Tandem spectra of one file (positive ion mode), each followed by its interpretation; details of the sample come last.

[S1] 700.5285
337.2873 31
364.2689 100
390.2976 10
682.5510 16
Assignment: Ion formula probably C39H75NO7P+. Retention 21.0 min.

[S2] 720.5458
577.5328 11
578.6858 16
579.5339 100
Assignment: Ion formula probably C39H77NO8P+. The selected precursor is its M+2 isotope peak. Retention 21.3 min.

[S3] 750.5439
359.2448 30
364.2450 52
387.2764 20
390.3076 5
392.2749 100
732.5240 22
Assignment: Ion formula probably C43H77NO7P+. A better scan would help confirm this. Retention 21.4 min.

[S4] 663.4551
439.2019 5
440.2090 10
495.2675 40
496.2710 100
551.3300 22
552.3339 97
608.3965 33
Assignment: [M+H]+ of C42H63O4P, probably Tris(2,4-di-tert-butylphenyl)phosphate, CC(C)(C)c1ccc(OP(=O)(Oc2ccc(C(C)(C)C)cc2C(C)(C)C)Oc2ccc(C(C)(C)C)cc2C(C)(C)C)c(C(C)(C)C)c1. Retention 21.4 min.

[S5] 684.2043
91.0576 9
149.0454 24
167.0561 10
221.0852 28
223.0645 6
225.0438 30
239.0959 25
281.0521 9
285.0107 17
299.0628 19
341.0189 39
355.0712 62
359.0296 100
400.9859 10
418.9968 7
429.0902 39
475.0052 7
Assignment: Reads as siloxane background ion. Estimated probability 0.95. Retention 21.9 min.

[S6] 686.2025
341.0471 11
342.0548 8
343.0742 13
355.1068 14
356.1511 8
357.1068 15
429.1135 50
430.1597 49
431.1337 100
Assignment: Reads as siloxane background ion. A better scan would help confirm this. Estimated probability 0.93. Retention 22.0 min.

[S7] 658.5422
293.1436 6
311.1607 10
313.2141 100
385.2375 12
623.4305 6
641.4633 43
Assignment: Ion formula probably C41H72NO5+. A better scan would help confirm this. Retention 22.0 min.

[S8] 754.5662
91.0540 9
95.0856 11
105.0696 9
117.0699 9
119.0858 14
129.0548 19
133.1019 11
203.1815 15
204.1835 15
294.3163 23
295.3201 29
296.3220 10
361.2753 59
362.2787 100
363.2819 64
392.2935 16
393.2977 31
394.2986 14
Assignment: Fragments with one fitting formula: 133.1019 C10H13+, 129.0548 C6H9O3+, 119.0858 C9H11+, 117.0699 C9H9+, 105.0696 C8H9+, 95.0856 C7H11+, 91.0540 C7H7+. Retention 22.2 min.

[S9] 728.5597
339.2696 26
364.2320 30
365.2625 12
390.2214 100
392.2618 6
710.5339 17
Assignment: Ion formula probably C41H79NO7P+. A better scan would help confirm this. Estimated probability 0.79. Retention 22.3 min.
Peaks:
- m/z 339.2696 C24H35O+

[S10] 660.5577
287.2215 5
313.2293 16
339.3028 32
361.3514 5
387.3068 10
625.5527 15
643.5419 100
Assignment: Composition C41H74NO5+; not identified further. A better scan would help confirm this. Some main peaks are unassigned, so the spectrum may be mixed. Retention 22.5 min.

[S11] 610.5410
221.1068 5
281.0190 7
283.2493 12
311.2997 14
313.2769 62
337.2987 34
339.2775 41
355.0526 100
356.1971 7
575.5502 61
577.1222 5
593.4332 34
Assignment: Ion formula probably C37H72NO5+. A better scan would help confirm this. Some main peaks are unassigned, so the spectrum may be mixed. Retention 22.7 min.

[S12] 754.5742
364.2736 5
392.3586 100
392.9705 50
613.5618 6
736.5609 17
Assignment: Composition C43H81NO7P+; not identified further. A better scan would help confirm this. Estimated probability 0.93. Retention 22.7 min.

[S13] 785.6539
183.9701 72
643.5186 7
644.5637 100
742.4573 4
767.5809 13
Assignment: Tentatively the lipid SM 40:2;O2 (C45H89N2O6P, [M+H]+). Estimated probability 0.65. Retention 22.7 min.
Peaks:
- m/z 643.5186 C36H72N2O5P+

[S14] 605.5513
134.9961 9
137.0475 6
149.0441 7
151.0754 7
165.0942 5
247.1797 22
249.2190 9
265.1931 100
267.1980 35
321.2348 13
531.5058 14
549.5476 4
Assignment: Composition C39H73O4+; not identified further. A better scan would help confirm this. Retention 22.8 min.

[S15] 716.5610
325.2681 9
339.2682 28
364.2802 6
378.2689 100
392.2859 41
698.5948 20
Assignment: Composition C40H79NO7P+; not identified further. A better scan would help confirm this. Estimated probability 0.93. Retention 22.8 min.
Peaks:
- m/z 339.2682 C24H35O+

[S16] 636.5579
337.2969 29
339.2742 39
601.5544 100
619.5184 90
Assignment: Composition C39H74NO5+; not identified further. A better scan would help confirm this. Retention 22.8 min.

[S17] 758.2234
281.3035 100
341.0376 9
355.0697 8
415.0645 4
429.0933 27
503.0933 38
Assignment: Reads as siloxane background ion. A better scan would help confirm this. Estimated probability 0.93. Retention 22.9 min.

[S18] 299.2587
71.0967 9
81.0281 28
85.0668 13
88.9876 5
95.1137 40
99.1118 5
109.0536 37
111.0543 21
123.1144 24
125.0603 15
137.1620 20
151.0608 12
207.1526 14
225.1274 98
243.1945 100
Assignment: Ion formula probably C18H35O3+. Some main peaks are unassigned, so the spectrum may be mixed. Retention 23.0 min.

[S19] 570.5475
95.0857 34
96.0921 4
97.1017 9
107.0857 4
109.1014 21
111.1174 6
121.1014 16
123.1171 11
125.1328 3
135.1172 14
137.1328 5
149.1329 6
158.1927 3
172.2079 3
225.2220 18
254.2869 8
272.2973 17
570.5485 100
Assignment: Formula candidates: C35H72NO4+, score 0.78. Under C35H72NO4+: peaks explained: 225.2220 C15H29O+, 149.1329 C11H17+, 137.1328 C10H17+, 135.1172 C10H15+, 125.1328 C9H17+, 123.1171 C9H15+, 121.1014 C9H13+, 111.1174 C8H15+, 109.1014 C8H13+, 107.0857 C8H11+, 97.1017 C7H13+, 95.0857 C7H11+. Retention 23.2 min.

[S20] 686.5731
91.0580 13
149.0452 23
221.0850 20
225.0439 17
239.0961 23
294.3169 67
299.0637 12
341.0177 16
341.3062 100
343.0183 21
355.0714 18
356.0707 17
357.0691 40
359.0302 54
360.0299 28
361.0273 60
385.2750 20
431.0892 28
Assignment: Composition C43H76NO5+; not identified further. Retention 23.3 min.

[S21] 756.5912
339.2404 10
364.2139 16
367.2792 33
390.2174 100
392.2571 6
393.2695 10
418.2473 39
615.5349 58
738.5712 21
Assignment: Likely the lipid PA O-40:4 (C43H79O7P, [M+NH4]+). A better scan would help confirm this. Estimated probability 0.74. Retention 23.3 min.
Peaks:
- m/z 615.5349 C40H71O4+
- m/z 392.2571 C19H39NO5P+

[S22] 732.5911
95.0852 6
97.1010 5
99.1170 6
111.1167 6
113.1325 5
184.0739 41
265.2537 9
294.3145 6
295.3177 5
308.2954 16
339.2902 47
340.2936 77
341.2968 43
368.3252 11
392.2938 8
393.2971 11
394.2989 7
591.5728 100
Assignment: Ion formula probably C41H83NO7P+. Class: Glycerophospholipids. Estimated probability 0.81. Retention 23.4 min.
Peaks:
- m/z 591.5728 C39H75O3+
- m/z 392.2938 C20H43NO4P+
- m/z 339.2902 C21H39O3+
- m/z 308.2954 C20H38NO+
- m/z 265.2537 C18H33O+
- m/z 184.0739 C5H15NO4P+
- m/z 113.1325 C8H17+
- m/z 111.1167 C8H15+
- m/z 99.1170 C7H15+
- m/z 97.1010 C7H13+
- m/z 95.0852 C7H11+

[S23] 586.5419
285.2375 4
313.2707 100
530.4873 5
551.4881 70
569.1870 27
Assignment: Composition C35H72NO5+; not identified further. Retention 23.5 min.

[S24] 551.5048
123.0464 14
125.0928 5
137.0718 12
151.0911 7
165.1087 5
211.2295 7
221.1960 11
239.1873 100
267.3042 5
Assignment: Composition C35H67O4+; not identified further. A better scan would help confirm this. Some main peaks are unassigned, so the spectrum may be mixed. Retention 23.5 min.

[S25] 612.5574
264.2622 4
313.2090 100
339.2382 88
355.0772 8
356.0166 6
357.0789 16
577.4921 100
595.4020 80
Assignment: Composition C37H74NO5+; not identified further. A better scan would help confirm this. Some main peaks are unassigned, so the spectrum may be mixed. Retention 23.5 min.

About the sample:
Organism: Homo sapiens
Acquired on: LTQ Orbitrap Velos
Treatment: mock infection
Strain: HEK293T-ACE2
Material: cells
Dataset: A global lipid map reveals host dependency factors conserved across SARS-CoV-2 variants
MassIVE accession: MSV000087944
